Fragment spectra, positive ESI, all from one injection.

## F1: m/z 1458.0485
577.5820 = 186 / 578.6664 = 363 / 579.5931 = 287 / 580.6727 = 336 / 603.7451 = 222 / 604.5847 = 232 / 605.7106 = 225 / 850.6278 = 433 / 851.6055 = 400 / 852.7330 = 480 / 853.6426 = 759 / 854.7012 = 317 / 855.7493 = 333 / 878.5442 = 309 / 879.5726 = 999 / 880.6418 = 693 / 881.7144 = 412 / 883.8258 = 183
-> Tentative composition C81H151O17P2+. This ion alone may not settle the call. Some main peaks are unassigned, so the spectrum may be mixed. It comes off at 25.9 min.

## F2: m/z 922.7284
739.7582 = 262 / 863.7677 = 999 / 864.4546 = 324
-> The ion is C52H102NNaO8P+. This ion alone may not settle the call. Some main peaks are unassigned, so the spectrum may be mixed. It comes off at 26.0 min.

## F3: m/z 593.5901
95.0861 = 652 <C7H11+> / 97.1018 = 532 <C7H13+> / 99.1174 = 450 <C7H15+> / 109.1018 = 444 <C8H13+> / 111.1175 = 269 <C8H15+> / 113.1331 = 242 <C8H17+> / 123.1176 = 256 <C9H15+> / 125.1332 = 102 <C9H17+> / 127.1490 = 137 <C9H19+> / 137.1331 = 150 <C10H17+> / 141.1644 = 112 <C10H21+> / 155.1806 = 86 <C11H23+> / 239.2395 = 113 / 295.3018 = 99 <C20H39O+> / 310.3123 = 146 / 313.3119 = 102 <C20H41O2+> / 353.3429 = 216 <C23H45O2+> / 593.5887 = 999 <precursor>
-> Tentative composition C39H77O3+. This ion alone may not settle the call. (p = 0.58). It comes off at 26.0 min.

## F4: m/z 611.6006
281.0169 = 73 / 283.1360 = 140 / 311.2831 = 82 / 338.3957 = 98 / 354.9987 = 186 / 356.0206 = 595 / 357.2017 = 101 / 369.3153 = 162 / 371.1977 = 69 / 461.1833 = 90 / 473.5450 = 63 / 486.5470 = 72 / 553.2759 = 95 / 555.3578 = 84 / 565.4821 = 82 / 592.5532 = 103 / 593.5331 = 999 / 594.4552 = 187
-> Tentative composition C39H79O4+. This scan alone may not settle the call. Some main peaks are unassigned, so the spectrum may be mixed. It comes off at 26.1 min.

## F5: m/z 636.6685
268.3014 = 999 <C18H38N+> / 286.3120 = 182 <C18H40NO+> / 368.3906 = 278 <C24H50NO+> / 618.6581 = 495 <C42H84NO+ loss of H2O>
-> [M+H]+ of C42H85NO2; a weak lead is N-[(2S,3R)-3-hydroxyoctadecan-2-yl]tetracosanamide, CCCCCCCCCCCCCCCCCCCCCCCC(=O)NC(C)C(O)CCCCCCCCCCCCCCC or something close to it. (p = 0.53). It comes off at 26.1 min.
Candidates for C42H85NO2 [M+H]+, with the chance of each: 53% N-[(2S,3R)-3-hydroxyoctadecan-2-yl]tetracosanamide, CCCCCCCCCCCCCCCCCCCCCCCC(=O)NC(C)C(O)CCCCCCCCCCCCCCC; 5% N-(1-hydroxyoctadecan-2-yl)tetracosanamide, CCCCCCCCCCCCCCCCCCCCCCCC(=O)NC(CO)CCCCCCCCCCCCCCCC; 42% not listed

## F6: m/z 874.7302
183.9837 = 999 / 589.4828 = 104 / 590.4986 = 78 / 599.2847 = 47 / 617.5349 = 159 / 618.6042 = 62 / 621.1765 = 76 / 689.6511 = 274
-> Tentative composition C50H101NO8P+. This scan alone may not settle the call. It comes off at 26.1 min.

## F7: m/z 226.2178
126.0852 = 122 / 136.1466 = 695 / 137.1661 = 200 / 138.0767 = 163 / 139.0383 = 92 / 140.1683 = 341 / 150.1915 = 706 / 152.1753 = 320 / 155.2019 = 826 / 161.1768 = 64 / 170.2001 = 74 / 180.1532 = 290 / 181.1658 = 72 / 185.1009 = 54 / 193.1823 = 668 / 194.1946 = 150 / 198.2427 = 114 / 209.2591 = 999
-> Tentative composition C14H28NO+. This scan alone may not settle the call. Some main peaks are unassigned, so the spectrum may be mixed. It comes off at 26.2 min.

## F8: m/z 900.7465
184.0255 = 999 <C7H6NO5+> / 599.2917 = 65 / 604.7290 = 72 / 617.7329 = 51 / 636.5436 = 52 / 643.7303 = 43 / 644.6335 = 63 / 840.7363 = 44 / 882.8587 = 78
-> A weak lead: PC 44:1, C52H102NO8P, [M+H]+. (p = 0.58). It comes off at 26.2 min.

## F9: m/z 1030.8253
504.4236 = 447 <C35H54NO+> / 723.4669 = 71 / 748.7122 = 398 / 766.5898 = 980 <C45H83O7P+•> / 767.3284 = 92 / 846.8427 = 121 / 847.8165 = 356 <C55H107O5+> / 948.2100 = 238 / 948.9024 = 999 / 962.8388 = 347 / 970.7626 = 364 / 972.1298 = 279 / 985.8901 = 81 / 995.2073 = 88 / 1000.9349 = 79 / 1012.1271 = 80 / 1013.0406 = 278 / 1013.9608 = 145
-> Tentative composition C62H113NO8P+. (p = 0.59). It comes off at 26.2 min.

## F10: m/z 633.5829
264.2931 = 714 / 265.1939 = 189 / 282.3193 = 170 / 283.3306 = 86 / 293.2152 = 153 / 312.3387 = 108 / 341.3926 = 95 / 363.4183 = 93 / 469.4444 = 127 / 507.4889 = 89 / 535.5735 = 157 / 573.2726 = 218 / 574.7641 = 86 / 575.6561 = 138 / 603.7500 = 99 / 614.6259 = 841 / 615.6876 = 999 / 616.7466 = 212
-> Tentative composition C39H78NaO4+. This ion alone may not settle the call. It comes off at 26.2 min.

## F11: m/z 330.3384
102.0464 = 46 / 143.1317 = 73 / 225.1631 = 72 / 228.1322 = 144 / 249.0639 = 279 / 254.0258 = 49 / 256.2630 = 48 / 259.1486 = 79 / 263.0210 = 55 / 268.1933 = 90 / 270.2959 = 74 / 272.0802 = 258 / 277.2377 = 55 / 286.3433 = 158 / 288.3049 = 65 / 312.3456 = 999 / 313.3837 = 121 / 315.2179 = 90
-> The ion is C20H44NO2+. Some main peaks are unassigned, so the spectrum may be mixed. It comes off at 26.2 min.

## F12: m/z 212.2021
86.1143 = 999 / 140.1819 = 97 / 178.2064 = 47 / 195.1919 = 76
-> Tentative composition C13H26NO+. Some main peaks are unassigned, so the spectrum may be mixed. It comes off at 26.2 min.

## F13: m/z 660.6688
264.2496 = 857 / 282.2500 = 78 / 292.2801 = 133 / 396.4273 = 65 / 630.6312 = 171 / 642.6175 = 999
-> Tentative composition C44H86NO2+. This scan alone may not settle the call. Some main peaks are unassigned, so the spectrum may be mixed. It comes off at 26.3 min.

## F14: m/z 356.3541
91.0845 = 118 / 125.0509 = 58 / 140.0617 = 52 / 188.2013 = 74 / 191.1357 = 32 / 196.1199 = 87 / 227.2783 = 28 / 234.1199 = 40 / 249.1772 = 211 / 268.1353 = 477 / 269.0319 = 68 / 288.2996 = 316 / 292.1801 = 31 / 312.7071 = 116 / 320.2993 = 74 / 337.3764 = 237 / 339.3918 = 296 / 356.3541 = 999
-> Tentative composition C22H46NO2+. Some main peaks are unassigned, so the spectrum may be mixed. It comes off at 26.4 min.

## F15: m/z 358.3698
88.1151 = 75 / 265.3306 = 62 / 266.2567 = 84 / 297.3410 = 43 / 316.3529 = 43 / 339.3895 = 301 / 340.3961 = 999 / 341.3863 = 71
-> Tentative composition C22H48NO2+. Some main peaks are unassigned, so the spectrum may be mixed. It comes off at 26.4 min.

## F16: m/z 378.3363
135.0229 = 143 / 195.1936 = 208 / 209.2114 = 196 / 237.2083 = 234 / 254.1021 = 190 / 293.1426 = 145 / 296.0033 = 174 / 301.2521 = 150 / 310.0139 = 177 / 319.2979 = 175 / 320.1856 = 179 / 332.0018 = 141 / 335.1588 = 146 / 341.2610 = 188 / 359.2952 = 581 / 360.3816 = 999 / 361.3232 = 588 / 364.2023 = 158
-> The ion is C22H45NNaO2+. This ion alone may not settle the call. Some main peaks are unassigned, so the spectrum may be mixed. It comes off at 26.4 min.

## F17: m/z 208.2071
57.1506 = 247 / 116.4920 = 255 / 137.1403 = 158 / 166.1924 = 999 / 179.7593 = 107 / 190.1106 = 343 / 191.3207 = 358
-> The ion is C14H26N+. Some main peaks are unassigned, so the spectrum may be mixed. It comes off at 26.5 min.

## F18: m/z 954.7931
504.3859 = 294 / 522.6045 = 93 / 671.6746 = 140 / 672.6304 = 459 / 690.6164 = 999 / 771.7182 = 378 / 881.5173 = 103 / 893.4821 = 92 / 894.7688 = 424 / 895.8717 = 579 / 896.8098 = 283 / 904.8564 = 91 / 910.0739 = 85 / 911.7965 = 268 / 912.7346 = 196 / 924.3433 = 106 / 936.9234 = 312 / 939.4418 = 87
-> Tentative composition C56H109NO8P+. This ion alone may not settle the call. It comes off at 26.5 min.

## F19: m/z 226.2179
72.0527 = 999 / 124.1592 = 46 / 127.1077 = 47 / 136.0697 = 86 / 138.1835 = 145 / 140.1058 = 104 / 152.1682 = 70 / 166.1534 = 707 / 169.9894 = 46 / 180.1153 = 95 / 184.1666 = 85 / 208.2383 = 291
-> Tentative composition C14H28NO+. This scan alone may not settle the call. Some main peaks are unassigned, so the spectrum may be mixed. It comes off at 26.6 min.

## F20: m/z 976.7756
146.9828 = 999 <C2H5NaO4P+> / 467.2562 = 42 <C23H41NaO6P+> / 771.7273 = 406 <C51H95O4+> / 793.7092 = 759 / 917.7025 = 232 <C53H99NaO8P+ loss of C3H9N> / 976.7795 = 104 <precursor>
-> A weak lead: PC 48:2, C56H108NO8P, [M+Na]+. (p = 0.61). It comes off at 26.6 min.

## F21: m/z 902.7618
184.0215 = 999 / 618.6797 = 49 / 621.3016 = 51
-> Tentative composition C52H105NO8P+. This scan alone may not settle the call. It comes off at 26.6 min.

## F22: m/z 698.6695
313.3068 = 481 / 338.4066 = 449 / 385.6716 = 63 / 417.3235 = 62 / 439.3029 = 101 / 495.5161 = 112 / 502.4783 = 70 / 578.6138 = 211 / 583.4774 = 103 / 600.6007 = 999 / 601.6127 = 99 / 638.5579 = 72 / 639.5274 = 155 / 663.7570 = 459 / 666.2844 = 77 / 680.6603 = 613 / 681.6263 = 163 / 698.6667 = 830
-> Tentative composition C43H88NO5+. It comes off at 26.7 min.

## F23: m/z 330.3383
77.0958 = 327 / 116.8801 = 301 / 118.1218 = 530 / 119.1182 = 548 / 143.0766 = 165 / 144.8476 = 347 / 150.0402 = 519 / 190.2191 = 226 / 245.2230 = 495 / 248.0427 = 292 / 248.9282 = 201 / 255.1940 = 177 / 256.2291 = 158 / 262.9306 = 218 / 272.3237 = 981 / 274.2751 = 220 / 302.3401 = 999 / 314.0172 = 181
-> Tentative composition C20H44NO2+. Some main peaks are unassigned, so the spectrum may be mixed. It comes off at 26.7 min.

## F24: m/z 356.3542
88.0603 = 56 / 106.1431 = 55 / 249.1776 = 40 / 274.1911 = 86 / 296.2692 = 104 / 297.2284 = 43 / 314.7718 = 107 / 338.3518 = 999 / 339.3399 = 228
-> Tentative composition C22H46NO2+. Some main peaks are unassigned, so the spectrum may be mixed. It comes off at 26.9 min.

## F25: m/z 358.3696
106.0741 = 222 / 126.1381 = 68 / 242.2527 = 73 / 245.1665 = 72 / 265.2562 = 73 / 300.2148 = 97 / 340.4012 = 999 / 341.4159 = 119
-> Tentative composition C22H48NO2+. It comes off at 26.9 min.

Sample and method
Organism or sample type: Homo sapiens
Mass spectrometer: LTQ Orbitrap Velos
Time: 48 h
Material: cells
Treatment: viral protein N plasmid
Strain: HEK293T
Dataset: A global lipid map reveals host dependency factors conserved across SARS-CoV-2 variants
